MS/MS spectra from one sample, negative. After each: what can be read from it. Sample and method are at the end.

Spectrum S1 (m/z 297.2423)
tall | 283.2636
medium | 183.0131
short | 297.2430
Tentative composition C18H33O3-. Some main peaks are unassigned, so the spectrum may be mixed. Retention time: 0.5 min.

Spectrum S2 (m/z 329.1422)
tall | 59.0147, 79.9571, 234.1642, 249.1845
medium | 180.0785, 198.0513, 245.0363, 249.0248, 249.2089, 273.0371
Neutral losses: SO3 to 249.1845. By mass alone: 59.0147 C2H3O2-. Formula candidates: C16H25O5S- (70% of fragment height). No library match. Retention time: 0.4 min.

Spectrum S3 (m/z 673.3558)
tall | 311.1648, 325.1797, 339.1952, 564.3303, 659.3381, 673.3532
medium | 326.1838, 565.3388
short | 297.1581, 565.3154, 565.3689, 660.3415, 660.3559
Formula candidates: C37H54O9P- (89% of fragment height). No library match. Retention time: 0.4 min.

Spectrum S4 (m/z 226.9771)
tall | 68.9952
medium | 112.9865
Composition C4HF6O4-; not identified further. Confidence 0.95. Retention time: 0.5 min.
Possible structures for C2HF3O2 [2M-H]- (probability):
- Trifluoroacetic acid, O=C(O)C(F)(F)F 30%
- something else 70%

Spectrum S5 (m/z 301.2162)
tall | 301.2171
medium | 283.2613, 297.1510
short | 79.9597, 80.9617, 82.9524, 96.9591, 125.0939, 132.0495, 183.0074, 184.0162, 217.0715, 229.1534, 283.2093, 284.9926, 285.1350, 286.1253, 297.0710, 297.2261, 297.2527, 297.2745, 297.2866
Tentative composition C20H29O2-. A better scan would help confirm this. Retention time: 0.5 min.

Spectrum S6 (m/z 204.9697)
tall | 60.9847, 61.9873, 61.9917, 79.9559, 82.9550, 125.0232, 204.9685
Likely inorganic or metal-containing ion. Confidence 0.65. Retention time: 0.5 min.

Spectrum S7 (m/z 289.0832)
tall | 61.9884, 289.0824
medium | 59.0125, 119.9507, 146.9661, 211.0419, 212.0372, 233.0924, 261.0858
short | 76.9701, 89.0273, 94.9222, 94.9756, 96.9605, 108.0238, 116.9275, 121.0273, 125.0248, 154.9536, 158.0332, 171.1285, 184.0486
By mass alone: 59.0125 C2H3O2-. Formula candidates: C14H13N2O5- (54% of fragment height). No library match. Retention time: 0.1 min.

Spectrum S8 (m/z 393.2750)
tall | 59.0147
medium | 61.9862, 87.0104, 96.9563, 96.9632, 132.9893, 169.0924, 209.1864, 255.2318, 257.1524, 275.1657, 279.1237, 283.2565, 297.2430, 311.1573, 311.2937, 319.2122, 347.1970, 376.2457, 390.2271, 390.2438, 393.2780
Neutral losses: NH3 to 376.2457. By mass alone: 59.0147 C2H3O2-. Formula candidates: C22H37N2O4- (32% of fragment height). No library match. Retention time: 0.5 min.

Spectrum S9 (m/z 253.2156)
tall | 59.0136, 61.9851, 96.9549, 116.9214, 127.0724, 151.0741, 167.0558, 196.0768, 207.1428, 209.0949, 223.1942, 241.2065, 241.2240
Tentative composition C16H29O2-. A better scan would help confirm this. Some main peaks are unassigned, so the spectrum may be mixed. Retention time: 0.6 min.

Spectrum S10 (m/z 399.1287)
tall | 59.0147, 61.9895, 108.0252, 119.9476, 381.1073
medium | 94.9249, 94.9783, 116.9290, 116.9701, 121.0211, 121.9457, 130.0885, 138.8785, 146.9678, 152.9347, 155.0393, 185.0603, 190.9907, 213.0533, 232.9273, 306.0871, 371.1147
By mass alone: 130.0885 C6H12NO2-, 59.0147 C2H3O2-. Formula: undetermined. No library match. Retention time: 0.2 min.

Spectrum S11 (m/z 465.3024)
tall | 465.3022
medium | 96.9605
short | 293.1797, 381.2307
Tentative composition C27H45O4S-. Confidence 0.54. Retention time: 0.4 min.
Possible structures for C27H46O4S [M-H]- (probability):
- cholesterol sulfate, CC(C)CCCC(C)C1CCC2C3CC=C4CC(OS(=O)(=O)O)CCC4(C)C3CCC12C 30%
- CC(C)CCCC(C)C1CCC2C3CC=C4C(OS(=O)(=O)O)CCCC4(C)C3CCC12C 3%
- something else 67%

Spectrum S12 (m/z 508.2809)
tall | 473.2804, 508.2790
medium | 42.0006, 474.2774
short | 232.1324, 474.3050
Formula candidates: C27H43NO6P- (78% of fragment height). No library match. Retention time: 0.5 min.

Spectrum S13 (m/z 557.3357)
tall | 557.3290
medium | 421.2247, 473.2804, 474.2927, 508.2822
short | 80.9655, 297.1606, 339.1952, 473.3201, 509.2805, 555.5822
Formula candidates: C28H50N2O7P- (86% of fragment height). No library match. Retention time: 0.5 min.

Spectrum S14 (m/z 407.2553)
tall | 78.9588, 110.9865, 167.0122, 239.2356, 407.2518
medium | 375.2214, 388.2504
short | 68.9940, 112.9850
Formula candidates: C20H40O6P- (71% of fragment height). Top candidate: [M-H]- of C20H41O6P. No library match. Retention time: 0.6 min.

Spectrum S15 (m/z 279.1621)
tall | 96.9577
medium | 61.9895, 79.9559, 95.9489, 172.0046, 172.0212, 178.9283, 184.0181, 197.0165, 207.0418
Reads as calcium adduct ion (CaC15H27O2-). Confidence 0.83. Retention time: 0.4 min.

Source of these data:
Sample origin: Homo sapiens
Instrument: ABI Sciex 6600 TripleTOF
Sample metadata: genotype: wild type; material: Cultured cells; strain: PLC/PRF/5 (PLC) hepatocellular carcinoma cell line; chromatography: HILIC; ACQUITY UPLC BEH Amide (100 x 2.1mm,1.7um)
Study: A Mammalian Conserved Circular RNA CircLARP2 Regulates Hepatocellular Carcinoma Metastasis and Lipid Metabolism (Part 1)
